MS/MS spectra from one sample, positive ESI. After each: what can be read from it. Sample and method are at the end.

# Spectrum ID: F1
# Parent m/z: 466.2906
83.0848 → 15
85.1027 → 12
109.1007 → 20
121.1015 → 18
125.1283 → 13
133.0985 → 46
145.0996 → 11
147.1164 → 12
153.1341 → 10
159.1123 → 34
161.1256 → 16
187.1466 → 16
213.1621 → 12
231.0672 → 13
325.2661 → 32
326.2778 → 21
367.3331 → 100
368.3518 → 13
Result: The ion is C22H45NO7P+. This scan alone may not settle the call. Eluted at 347 s.

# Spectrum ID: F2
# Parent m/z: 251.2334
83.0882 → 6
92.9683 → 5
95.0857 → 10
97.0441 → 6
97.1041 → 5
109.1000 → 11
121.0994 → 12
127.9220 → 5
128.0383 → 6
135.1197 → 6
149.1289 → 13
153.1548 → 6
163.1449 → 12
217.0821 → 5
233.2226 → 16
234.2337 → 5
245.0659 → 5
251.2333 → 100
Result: Precursor loses H2O to 233.2226. Eluted at 360 s.

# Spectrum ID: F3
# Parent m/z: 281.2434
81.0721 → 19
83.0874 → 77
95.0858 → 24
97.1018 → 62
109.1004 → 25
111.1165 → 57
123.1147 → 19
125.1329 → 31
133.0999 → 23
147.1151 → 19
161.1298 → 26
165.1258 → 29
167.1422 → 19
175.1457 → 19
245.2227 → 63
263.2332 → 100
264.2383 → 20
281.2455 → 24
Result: Precursor loses H2O to 263.2332, 2 H2O to 245.2227. Eluted at 359 s.

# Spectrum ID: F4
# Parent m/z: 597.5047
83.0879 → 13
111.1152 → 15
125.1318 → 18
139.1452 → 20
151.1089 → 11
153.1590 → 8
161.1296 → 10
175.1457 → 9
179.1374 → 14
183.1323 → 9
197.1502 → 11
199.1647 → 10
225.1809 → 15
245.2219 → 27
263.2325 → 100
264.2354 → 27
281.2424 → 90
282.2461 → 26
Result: Best ion formula, uncertain: C36H69O6+. This scan alone may not settle the call. Much of the strong signal is not assigned to this ion. Eluted at 359 s.

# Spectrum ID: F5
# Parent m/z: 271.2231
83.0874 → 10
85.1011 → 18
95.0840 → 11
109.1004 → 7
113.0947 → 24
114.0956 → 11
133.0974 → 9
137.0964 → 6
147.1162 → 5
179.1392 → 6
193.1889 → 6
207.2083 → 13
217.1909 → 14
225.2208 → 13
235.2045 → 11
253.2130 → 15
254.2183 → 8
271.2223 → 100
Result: Precursor loses H2O to 253.2130, 3 H2O to 217.1909. Eluted at 349 s.

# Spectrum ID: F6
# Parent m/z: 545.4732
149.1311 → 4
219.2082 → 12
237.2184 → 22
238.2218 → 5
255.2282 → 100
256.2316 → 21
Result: Best ion formula, uncertain: C32H65O6+. This scan alone may not settle the call. Much of the strong signal is not assigned to this ion. Eluted at 340 s.

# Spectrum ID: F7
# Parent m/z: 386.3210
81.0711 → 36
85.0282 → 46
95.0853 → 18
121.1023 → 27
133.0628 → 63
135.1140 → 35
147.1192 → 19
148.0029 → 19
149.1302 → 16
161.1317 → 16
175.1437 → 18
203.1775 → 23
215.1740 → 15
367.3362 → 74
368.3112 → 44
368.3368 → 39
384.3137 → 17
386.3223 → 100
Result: Precursor loses H2O to 368.3112. Small ions: 161.1317 C12H17+, 95.0853 C7H11+, 85.0282 C4H5O2+. Eluted at 344 s.

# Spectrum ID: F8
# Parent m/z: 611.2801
120.0825 → 8
142.9352 → 10
146.0559 → 23
180.0971 → 10 [C5H14N3O4+]
202.0820 → 49
276.1160 → 14
310.1240 → 9
311.1388 → 16
312.1338 → 10
313.1490 → 90
323.1265 → 10
325.1505 → 50
326.1502 → 19
468.8167 → 8
486.1883 → 11
555.7455 → 10
609.2646 → 52
611.2799 → 100 [precursor]
Result: Best ion formula, uncertain: C33H40N4NaO6+. This ion alone may not settle the call. Eluted at 368 s.

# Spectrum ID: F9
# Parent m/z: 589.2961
180.1007 → 53 [C10H14NO2+]
181.1015 → 7
225.0955 → 7
273.1569 → 8
297.1208 → 9
299.1347 → 100 [C12H19N4O5+]
300.1389 → 25
301.1520 → 86
302.1535 → 15
303.1659 → 37 [C12H23N4O5+]
304.1695 → 7
343.1609 → 13 [C14H23N4O6+]
344.1645 → 10 [C23H22NO2+]
464.2095 → 15
466.2199 → 10 [C27H32NO6+ (C6H9N3 lost)]
467.2293 → 7
587.2720 → 8
589.2997 → 14 [precursor]
Result: Tentatively C=CC1=C(C)C(Cc2[nH]c(Cc3[nH]c(C=C4NC(=O)C(C)=C4CC)c(C)c3CCC(=O)O)c(CCC(=O)O)c2C)NC1=O or a related isomer (C33H40N4O6, [M+H]+). Likely class: Tetrapyrroles and derivatives. Eluted at 354 s.

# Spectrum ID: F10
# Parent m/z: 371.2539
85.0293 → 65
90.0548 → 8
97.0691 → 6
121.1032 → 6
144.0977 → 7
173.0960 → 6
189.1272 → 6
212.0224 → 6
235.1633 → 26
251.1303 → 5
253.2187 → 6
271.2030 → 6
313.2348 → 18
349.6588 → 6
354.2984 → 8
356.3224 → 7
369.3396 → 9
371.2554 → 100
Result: Small ions: 90.0548 C3H8NO2+, 85.0293 C4H5O2+. Tentative formulas, best first: C19H35N2O5+ (score 0.13, explains 50%). Eluted at 342 s.

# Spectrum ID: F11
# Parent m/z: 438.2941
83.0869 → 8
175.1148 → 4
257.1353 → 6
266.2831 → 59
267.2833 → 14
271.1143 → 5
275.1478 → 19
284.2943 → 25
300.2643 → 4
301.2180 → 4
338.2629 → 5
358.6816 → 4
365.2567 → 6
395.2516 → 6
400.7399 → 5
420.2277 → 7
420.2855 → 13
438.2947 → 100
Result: Tentative formulas, best first: C23H40N3O5+ (score 0.17, explains 63%). Eluted at 366 s.

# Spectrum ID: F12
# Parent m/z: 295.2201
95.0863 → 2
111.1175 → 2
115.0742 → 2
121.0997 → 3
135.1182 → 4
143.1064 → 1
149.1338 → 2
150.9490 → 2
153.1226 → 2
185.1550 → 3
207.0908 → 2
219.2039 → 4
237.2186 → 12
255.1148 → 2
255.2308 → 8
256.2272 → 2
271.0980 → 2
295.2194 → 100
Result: Small ions: 111.1175 C8H15+, 95.0863 C7H11+. Eluted at 340 s.

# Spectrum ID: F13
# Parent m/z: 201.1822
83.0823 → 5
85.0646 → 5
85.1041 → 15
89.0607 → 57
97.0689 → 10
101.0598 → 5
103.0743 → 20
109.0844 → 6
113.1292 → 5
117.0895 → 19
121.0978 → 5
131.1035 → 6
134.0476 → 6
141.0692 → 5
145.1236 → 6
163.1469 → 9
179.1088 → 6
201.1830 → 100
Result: Unassigned. Eluted at 367 s.

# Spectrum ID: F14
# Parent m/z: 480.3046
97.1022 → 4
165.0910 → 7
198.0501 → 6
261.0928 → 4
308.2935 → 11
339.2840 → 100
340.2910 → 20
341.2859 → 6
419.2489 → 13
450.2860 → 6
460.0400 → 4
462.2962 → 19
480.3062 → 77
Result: The ion is C23H47NO7P+. This scan alone may not settle the call. Eluted at 364 s.

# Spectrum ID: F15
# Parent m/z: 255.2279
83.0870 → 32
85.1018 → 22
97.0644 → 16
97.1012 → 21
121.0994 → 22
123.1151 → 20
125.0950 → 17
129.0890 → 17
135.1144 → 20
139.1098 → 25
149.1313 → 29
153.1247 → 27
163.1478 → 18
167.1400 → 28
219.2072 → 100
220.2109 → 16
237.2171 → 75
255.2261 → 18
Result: Precursor loses H2O to 237.2171, 2 H2O to 219.2072. Eluted at 339 s.

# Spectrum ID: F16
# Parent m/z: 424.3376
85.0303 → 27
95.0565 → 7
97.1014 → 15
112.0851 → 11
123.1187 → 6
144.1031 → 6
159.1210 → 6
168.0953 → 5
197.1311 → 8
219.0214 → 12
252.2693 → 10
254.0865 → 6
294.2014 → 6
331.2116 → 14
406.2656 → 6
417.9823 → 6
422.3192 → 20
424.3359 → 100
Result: Small ions: 97.1014 C7H13+. Eluted at 354 s.

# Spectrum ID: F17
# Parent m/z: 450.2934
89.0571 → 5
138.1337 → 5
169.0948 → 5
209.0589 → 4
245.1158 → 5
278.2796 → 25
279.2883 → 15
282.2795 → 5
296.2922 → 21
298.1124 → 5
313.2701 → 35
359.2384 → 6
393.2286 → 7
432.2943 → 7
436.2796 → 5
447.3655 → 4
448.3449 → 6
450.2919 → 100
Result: No confident match or formula. Eluted at 357 s.

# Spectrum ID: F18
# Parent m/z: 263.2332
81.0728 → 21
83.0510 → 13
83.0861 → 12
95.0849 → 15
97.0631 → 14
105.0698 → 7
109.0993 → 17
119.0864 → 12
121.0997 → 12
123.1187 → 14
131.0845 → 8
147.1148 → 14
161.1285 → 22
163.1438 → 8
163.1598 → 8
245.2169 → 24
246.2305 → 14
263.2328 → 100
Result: Best ion formula, uncertain: C16H32NaO+. This scan alone may not settle the call. Eluted at 357 s.

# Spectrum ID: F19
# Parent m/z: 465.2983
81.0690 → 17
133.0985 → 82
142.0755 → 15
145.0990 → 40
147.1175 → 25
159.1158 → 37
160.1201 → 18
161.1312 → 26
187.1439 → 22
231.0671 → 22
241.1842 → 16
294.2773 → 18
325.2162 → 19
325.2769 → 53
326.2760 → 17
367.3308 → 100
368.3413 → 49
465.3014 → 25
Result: Small ions: 147.1175 C11H15+. Eluted at 348 s.

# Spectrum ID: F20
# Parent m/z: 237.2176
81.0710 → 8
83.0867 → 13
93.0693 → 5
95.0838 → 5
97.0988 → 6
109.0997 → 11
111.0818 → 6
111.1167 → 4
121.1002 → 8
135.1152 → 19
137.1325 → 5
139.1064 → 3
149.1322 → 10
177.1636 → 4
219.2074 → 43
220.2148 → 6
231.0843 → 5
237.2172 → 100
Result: Precursor loses H2O to 219.2074. Eluted at 340 s.

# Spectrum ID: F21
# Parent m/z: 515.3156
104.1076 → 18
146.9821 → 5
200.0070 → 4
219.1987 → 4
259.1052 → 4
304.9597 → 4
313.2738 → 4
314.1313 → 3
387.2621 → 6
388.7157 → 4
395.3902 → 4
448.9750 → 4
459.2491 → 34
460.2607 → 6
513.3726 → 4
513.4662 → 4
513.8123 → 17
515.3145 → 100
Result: Precursor loses C4H8 to 459.2491. Small ions: 104.1076 C5H14NO+. Eluted at 368 s.

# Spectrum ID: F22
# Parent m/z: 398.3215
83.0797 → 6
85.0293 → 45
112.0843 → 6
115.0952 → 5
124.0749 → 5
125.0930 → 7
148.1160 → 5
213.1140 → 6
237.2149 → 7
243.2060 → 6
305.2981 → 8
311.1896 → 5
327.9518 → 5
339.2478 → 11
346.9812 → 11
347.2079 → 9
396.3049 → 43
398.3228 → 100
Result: Precursor loses C3H9N to 339.2478. Small ions: 85.0293 C4H5O2+. Eluted at 343 s.

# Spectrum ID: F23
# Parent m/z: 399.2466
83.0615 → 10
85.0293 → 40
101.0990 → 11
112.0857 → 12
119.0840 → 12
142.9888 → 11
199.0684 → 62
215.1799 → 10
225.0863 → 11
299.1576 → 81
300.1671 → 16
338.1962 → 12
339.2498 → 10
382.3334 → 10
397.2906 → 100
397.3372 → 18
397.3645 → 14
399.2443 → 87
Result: Small ions: 85.0293 C4H5O2+. Eluted at 356 s.

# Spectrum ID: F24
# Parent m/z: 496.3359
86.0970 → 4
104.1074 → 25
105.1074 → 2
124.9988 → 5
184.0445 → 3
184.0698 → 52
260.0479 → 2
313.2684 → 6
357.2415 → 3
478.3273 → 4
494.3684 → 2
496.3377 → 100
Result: The ion is C24H51NO7P+. This scan alone may not settle the call. Eluted at 364 s.

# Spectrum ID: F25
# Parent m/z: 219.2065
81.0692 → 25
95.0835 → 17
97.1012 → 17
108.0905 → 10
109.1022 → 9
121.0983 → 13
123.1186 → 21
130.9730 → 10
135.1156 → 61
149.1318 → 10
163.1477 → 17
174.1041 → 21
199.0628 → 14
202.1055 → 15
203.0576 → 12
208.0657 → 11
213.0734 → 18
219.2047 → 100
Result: Small ions: 97.1012 C7H13+. Eluted at 339 s.

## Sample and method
Source: Homo sapiens
Acquired on: impact
Study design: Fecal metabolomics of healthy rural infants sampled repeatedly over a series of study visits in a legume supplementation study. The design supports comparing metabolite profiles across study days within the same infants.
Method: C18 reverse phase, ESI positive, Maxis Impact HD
Clinical group: healthy
Time: day 0
Extract: ethanol-water (9:1)
Material: feces
Project: Malawi Legume Study
Repository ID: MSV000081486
